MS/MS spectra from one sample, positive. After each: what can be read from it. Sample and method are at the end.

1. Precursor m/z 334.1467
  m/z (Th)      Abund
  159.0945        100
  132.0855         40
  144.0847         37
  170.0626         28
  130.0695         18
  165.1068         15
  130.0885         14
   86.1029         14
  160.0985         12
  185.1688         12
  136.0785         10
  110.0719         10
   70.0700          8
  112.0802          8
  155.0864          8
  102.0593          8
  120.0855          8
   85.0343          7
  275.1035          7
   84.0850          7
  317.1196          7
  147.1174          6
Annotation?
Candidate ion formulas, none certain: C13H24N3O5S+, score 0.10. Low-mass fragments fit 130.0885 C6H12NO2+. Retention time: 2.3 min.

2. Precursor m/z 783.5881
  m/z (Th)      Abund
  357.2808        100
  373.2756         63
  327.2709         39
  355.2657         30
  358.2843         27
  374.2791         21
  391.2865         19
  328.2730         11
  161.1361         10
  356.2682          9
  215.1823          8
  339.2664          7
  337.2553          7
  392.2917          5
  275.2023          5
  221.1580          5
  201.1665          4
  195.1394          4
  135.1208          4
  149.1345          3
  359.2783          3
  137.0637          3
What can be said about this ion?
[M+H]+ of C48H78O8; a weak lead is CC(CCC(=O)O)C1CCC2C3C(O)CC4CC(OC(=O)CCC(C)C5CCC6C7C(O)CC8CC(O)CCC8(C)C7CC(O)C56C)CCC4(C)C3CCC12C or something close to it. Retention time: 5.6 min.
Peak assignments: 195.1394 C12H19O2+ | 201.1665 C15H21+ | 215.1823 C16H23+ | 275.2023 C18H27O2+ | 327.2709 C23H35O+ | 337.2553 C24H33O+ | 355.2657 C24H35O2+ | 357.2808 C24H37O2+ | 373.2756 C24H37O3+ | 391.2865 C24H39O4+
Ranked candidates for C48H78O8 [M+H]+: CC(CCC(=O)O)C1CCC2C3C(O)CC4CC(OC(=O)CCC(C)C5CCC6C7C(O)CC8CC(O)CCC8(C)C7CC(O)C56C)CCC4(C)C3CCC12C 0.20 | CC(CCC(=O)OC1CCC2(C)C(C1)CC(O)C1C2CC(O)C2(C)C(C(C)CCC(=O)O)CCC12)C1CCC2C3CCC4CC(O)CCC4(C)C3CC(O)C12C 0.10 | CC(CCC(=O)OC1CCC2(C)C(C1)CC(O)C1C2CC(O)C2(C)C(C(C)CCC(=O)O)CCC12)C1CCC2C3C(O)CC4CC(O)CCC4(C)C3CCC12C 0.07 | other 0.63

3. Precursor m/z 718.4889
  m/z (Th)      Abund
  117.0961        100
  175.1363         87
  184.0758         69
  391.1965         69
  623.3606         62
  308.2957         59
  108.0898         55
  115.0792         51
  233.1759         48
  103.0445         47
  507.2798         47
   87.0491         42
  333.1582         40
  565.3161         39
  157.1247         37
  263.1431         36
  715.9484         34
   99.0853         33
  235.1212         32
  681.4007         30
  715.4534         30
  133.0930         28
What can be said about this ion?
Low-mass fragments fit 157.1247 C9H17O2+. Retention time: 8.2 min.

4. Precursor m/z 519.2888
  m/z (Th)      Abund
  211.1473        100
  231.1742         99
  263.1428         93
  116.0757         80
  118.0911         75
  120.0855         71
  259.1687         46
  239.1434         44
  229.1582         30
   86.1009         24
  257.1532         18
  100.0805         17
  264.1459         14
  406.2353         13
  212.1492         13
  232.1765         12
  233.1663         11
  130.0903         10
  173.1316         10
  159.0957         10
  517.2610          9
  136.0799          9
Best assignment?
Ion formula probably C26H39N4O7+. A better scan would help confirm this. Retention time: 3.7 min.
Peak assignments: 211.1473 C11H19N2O2+ | 233.1663 C14H21N2O+ | 239.1434 C17H19O+ | 406.2353 C21H32N3O5+

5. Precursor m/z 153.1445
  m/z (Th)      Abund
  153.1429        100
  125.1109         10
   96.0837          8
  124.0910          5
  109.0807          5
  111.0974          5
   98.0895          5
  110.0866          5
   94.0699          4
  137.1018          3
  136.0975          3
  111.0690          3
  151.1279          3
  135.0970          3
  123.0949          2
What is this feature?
Precursor loses C3H6 to 111.0974, C3H9N to 94.0699. Retention time: 12.2 min.

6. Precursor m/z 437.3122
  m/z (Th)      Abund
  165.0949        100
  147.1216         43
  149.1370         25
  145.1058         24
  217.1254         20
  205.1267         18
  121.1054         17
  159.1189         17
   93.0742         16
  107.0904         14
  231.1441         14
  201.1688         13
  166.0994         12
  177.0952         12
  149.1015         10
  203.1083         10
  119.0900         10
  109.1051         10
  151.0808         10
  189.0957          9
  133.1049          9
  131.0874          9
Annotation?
Low-mass fragments fit 131.0874 C10H11+. Retention time: 6.5 min.

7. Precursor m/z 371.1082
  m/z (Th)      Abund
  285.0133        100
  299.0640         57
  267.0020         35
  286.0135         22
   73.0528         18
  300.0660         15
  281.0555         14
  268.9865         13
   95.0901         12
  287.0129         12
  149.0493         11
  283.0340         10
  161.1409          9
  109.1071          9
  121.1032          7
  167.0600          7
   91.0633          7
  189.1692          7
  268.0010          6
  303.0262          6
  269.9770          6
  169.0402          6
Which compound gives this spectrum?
Reads as siloxane background ion. Retention time: 8.5 min.

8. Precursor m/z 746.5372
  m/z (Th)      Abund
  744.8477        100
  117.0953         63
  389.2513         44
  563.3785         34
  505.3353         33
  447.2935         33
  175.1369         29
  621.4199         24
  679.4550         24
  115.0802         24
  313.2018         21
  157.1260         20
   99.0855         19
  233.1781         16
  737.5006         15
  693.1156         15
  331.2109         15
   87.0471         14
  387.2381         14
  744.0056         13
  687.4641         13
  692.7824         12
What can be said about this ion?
Precursor loses C3H9N to 687.4641. Retention time: 9.4 min.

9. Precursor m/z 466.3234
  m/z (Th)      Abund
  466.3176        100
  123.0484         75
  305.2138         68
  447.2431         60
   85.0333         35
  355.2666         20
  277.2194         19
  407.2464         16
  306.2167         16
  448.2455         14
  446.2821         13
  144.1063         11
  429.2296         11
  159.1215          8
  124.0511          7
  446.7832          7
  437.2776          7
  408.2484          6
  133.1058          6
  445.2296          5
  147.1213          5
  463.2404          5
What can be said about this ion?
Ion formula probably C26H44NO6+. A better scan would help confirm this. Retention time: 5.2 min.

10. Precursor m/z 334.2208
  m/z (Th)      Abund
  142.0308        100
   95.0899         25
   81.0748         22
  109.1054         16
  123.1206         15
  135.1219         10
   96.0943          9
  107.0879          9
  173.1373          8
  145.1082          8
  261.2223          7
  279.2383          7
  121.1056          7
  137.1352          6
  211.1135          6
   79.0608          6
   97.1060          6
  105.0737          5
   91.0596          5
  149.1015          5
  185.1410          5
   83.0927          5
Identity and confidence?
Candidate ion formulas, none certain: C20H32NOS+, score 0.20. Low-mass fragments fit 145.1082 C5H13N4O+. Retention time: 5.1 min.

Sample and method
Species: Mus musculus
Mass spectrometer: impact
This injection: health: healthy; extract: 50% methanol; latitude and longitude as deposited: 32.84 N, 117.26 W; method: LC-MS C18 positive ESI, maXis Impact; treatment: uninfected control; material: feces; time: day 3 post-infection; infection phase: post
